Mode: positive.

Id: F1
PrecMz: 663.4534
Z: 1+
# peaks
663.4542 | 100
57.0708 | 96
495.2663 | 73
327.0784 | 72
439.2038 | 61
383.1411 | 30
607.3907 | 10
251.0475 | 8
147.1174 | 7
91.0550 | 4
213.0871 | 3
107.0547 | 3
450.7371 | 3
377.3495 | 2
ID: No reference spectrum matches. Formula candidates: C44H59N2O3+ (87% of fragment height). By mass alone: 147.1174 C11H15+, 57.0708 C4H9+. Observed at 14.6 min.

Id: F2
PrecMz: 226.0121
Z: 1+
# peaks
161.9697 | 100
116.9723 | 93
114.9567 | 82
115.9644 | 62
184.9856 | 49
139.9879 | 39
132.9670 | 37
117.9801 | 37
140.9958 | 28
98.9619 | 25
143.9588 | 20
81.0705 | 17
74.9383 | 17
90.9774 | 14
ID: Likely inorganic or metal-containing ion. Observed at 14.6 min.

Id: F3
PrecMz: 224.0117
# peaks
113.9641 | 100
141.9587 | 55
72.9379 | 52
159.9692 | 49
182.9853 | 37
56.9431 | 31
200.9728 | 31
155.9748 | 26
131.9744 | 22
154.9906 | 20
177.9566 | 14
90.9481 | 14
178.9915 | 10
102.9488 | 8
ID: Likely inorganic or metal-containing ion. Observed at 14.6 min.

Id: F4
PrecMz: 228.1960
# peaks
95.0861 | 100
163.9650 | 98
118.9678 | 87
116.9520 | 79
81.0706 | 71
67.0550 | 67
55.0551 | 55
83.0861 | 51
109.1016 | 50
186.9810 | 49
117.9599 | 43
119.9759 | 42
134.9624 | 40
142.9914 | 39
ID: Composition C13H26NO2+; not identified further. Some main peaks are unassigned, so the spectrum may be mixed. Observed at 14.6 min.

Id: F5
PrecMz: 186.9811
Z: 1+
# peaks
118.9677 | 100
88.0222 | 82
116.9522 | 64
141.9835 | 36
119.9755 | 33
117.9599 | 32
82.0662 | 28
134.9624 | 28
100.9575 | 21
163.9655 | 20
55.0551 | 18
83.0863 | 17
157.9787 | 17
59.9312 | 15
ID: Likely inorganic or metal-containing ion. Observed at 14.6 min.

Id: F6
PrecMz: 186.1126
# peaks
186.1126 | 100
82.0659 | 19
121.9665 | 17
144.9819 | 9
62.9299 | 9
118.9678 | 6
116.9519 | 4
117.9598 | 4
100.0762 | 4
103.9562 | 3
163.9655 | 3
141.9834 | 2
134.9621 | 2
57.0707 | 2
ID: Likely inorganic or metal-containing ion. This scan alone may not settle the call. Observed at 14.6 min.

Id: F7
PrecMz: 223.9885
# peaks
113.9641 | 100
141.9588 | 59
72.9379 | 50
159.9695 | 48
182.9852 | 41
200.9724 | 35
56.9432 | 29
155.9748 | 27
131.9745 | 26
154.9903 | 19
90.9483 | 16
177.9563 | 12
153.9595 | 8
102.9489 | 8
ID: Likely inorganic or metal-containing ion. Observed at 14.6 min.

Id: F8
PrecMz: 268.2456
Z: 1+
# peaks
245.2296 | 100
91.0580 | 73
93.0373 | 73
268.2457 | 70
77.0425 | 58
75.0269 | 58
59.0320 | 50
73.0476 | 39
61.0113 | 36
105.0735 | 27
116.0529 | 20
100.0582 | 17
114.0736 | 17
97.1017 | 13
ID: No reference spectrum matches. No confident formula. Observed at 14.6 min.

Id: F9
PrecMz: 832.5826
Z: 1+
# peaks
86.0971 | 100 <C5H12N+>
146.9818 | 56 <C2H5NaO4P+>
184.0737 | 55
832.5804 | 29 <C46H84NNaO8P+ (precursor)>
71.0738 | 25
57.0708 | 23 <C4H9+>
125.0001 | 19
67.0551 | 19 <C5H7+>
81.0707 | 16 <C6H9+>
60.0817 | 14 <C3H10N+>
91.0548 | 14 <C7H7+>
95.0862 | 13 <C7H11+>
71.0865 | 13 <C5H11+>
79.0550 | 11 <C6H7+>
ID: A weak lead: PC 38:4, C46H84NO8P, [M+Na]+. Observed at 14.6 min.

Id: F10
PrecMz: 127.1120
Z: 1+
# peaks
57.0344 | 100 <C3H5O+ loss of C5H10>
127.1119 | 11 <C8H15O+ (precursor)>
72.1992 | 5
76.2821 | 5
62.7383 | 4
53.7402 | 4
ID: C8H15O+; most likely C8H14O as [M+H]+. No structure assigned. This scan alone may not settle the call. Observed at 14.6 min.

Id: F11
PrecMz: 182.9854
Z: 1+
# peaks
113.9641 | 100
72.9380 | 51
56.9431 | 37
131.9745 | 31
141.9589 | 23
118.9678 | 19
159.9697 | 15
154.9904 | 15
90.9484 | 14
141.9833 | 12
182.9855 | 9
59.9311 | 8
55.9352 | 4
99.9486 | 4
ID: Likely inorganic or metal-containing ion. Observed at 14.7 min.

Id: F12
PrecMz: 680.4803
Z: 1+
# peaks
495.2664 | 100 <C30H40O4P+>
663.4513 | 84
57.0708 | 81 <C4H9+>
327.0789 | 60 <C18H16O4P+>
439.2041 | 38 <C26H32O4P+>
383.1410 | 24
551.3282 | 20
276.0077 | 8
387.7862 | 7
147.1175 | 7 <C11H15+>
354.3453 | 6
351.4272 | 6
380.7139 | 5
111.8789 | 5
ID: Ion formula probably C42H67NO4P+. Another ion of the same compound would help confirm this. Observed at 14.7 min.

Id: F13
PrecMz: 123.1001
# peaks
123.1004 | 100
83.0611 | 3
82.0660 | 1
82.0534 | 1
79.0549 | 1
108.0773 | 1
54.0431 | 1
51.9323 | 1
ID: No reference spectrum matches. No confident formula. Observed at 14.7 min.

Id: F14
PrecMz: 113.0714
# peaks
58.0660 | 100 <C3H8N+ loss of C2HNO>
83.0614 | 62 <C4H7N2+ loss of CH2O>
96.0813 | 50
96.0448 | 49 <C5H6NO+ loss of NH3>
82.9014 | 42
70.0660 | 41 <C4H8N+ loss of HNCO>
63.8990 | 33
ID: Ion formula probably C5H9N2O+. Observed at 14.8 min.

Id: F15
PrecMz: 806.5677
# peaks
184.0735 | 100 <C9H12O4+•>
86.0971 | 83 <C5H12N+>
125.0001 | 33 <C2H6O4P+>
60.0817 | 24 <C3H10N+>
146.9819 | 17
71.0738 | 12
806.5651 | 12 <C46H81NO8P+ (precursor)>
67.0551 | 11 <C5H7+>
81.0707 | 7 <C6H9+>
56.0504 | 5 <C3H6N+>
95.0862 | 5 <C7H11+>
57.0708 | 5 <C4H9+>
69.0708 | 4 <C5H9+>
98.9848 | 4 <H4O4P+>
ID: Probably PC 38:6, C46H80NO8P, as [M+H]+. Observed at 15.0 min.

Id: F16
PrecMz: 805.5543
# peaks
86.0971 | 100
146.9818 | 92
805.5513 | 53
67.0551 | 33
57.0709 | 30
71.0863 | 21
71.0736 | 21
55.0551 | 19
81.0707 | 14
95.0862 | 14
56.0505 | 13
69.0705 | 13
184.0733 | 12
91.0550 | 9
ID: Probably PC 36:4, C44H80NO8P, as [M+Na]+. What was isolated is the M+1 isotope of that ion. Observed at 15.0 min.

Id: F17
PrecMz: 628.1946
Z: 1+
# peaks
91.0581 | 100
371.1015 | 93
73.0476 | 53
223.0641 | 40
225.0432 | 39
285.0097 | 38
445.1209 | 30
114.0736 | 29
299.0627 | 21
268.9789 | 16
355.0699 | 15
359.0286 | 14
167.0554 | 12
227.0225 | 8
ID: Likely siloxane background ion. Observed at 15.0 min.

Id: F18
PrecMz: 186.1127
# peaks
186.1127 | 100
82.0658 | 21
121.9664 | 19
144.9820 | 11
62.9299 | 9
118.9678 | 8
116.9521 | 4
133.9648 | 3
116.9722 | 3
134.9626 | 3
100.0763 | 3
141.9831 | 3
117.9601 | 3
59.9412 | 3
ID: Likely inorganic or metal-containing ion. This scan alone may not settle the call. Observed at 15.0 min.

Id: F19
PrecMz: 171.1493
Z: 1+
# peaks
72.0452 | 100 <C3H6NO+ loss of C6H13N>
171.1493 | 89 <C9H19N2O+ (precursor)>
89.0716 | 87 <C3H9N2O+ loss of C6H10>
55.0552 | 22 <C4H7+>
83.0863 | 19 <C6H11+ loss of C3H8N2O>
92.0503 | 3
159.9666 | 2
96.0322 | 2
53.0746 | 2
ID: C9H19N2O+; most likely C9H18N2O as [M+H]+. No structure assigned. Observed at 15.1 min.
Structure candidates for C9H18N2O [M+H]+, most likely first: 3-Cyclohexyl-1,1-dimethylurea, CN(C)C(=O)NC1CCCCC1: 0.28; something else: 0.72

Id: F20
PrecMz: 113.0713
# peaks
83.0611 | 100 <C4H7N2+ loss of CH2O>
58.0660 | 25 <C3H8N+ loss of C2HNO>
54.0348 | 25 <C3H4N+ loss of C2H5NO>
101.8857 | 11
113.0715 | 10 <C5H9N2O+ (precursor)>
105.0979 | 9
ID: C5H9N2O+; most likely C5H8N2O as [M+H]+. No structure assigned. This scan alone may not settle the call. Observed at 15.1 min.
Structure candidates for C5H8N2O [M+H]+, most likely first: 2H-pyrimidin-1-ylmethanol, OCN1C=CC=NC1: 0.25; something else: 0.75

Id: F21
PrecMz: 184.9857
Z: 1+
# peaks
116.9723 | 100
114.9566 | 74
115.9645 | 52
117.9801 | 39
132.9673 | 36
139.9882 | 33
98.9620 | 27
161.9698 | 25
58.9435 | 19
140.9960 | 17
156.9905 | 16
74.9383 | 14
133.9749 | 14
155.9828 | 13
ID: Likely inorganic or metal-containing ion. Observed at 15.2 min.

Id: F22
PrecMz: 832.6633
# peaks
86.0972 | 100 <C5H12N+>
146.9820 | 77
184.0736 | 30
57.0708 | 22 <C4H9+>
71.0738 | 22
67.0550 | 17 <C5H7+>
81.0705 | 16 <C6H9+>
95.0864 | 16 <C7H11+>
91.0546 | 16 <C7H7+>
71.0864 | 13 <C5H11+>
55.0552 | 12 <C4H7+>
79.0551 | 11 <C6H7+>
69.0708 | 10 <C5H9+>
93.0707 | 10 <C7H9+>
ID: A weak lead: HexCer 42:2;O2, C48H91NO8, [M+Na]+. Another ion of the same compound would help confirm this. Observed at 15.2 min.

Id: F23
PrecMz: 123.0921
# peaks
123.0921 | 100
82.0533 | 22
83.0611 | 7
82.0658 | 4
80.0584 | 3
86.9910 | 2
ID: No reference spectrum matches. Formula candidates: C7H11N2+ (75% of fragment height). The first would be C7H10N2 as [M+H]+. Assuming C7H11N2+: main product ions: 83.0611 C4H7N2+, 82.0658 C5H8N+. Observed at 15.3 min.

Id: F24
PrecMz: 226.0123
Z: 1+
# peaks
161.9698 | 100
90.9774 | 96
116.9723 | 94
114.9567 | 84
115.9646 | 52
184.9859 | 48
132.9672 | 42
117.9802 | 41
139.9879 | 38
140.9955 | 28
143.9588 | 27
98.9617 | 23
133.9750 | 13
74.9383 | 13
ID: Likely inorganic or metal-containing ion. Observed at 15.3 min.

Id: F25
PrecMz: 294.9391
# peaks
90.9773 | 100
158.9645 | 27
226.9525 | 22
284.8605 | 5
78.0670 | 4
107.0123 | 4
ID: Likely inorganic or metal-containing ion. Observed at 15.3 min.

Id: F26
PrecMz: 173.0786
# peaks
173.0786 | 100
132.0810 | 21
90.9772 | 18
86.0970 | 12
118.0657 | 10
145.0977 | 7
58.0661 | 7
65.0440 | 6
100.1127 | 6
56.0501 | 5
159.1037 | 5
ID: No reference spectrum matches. No confident formula. By mass alone: 56.0501 C3H6N+. Observed at 15.3 min.

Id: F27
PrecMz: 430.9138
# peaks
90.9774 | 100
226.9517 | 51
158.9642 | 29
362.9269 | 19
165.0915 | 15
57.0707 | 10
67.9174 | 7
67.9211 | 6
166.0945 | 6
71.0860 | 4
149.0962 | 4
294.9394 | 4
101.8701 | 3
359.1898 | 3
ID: Likely inorganic or metal-containing ion. Observed at 15.4 min.

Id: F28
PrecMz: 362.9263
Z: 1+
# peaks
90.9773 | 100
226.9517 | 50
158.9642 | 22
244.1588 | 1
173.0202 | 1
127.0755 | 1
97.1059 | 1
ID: Likely inorganic or metal-containing ion. Observed at 15.4 min.

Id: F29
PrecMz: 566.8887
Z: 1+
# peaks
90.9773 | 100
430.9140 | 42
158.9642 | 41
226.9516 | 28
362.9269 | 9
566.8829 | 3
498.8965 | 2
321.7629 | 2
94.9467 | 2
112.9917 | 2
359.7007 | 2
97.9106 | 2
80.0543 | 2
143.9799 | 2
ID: Likely inorganic or metal-containing ion. Observed at 15.4 min.

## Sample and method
Organism: Mus musculus
MS platform: Q Exactive
Preparation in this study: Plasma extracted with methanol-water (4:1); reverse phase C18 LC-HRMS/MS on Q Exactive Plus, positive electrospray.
Sample: extract: methanol-water (4:1); health: healthy; treatment: antibiotics; material: blood plasma; strain: C57Bl/6j; method: C18 positive, Q Exactive Plus
Data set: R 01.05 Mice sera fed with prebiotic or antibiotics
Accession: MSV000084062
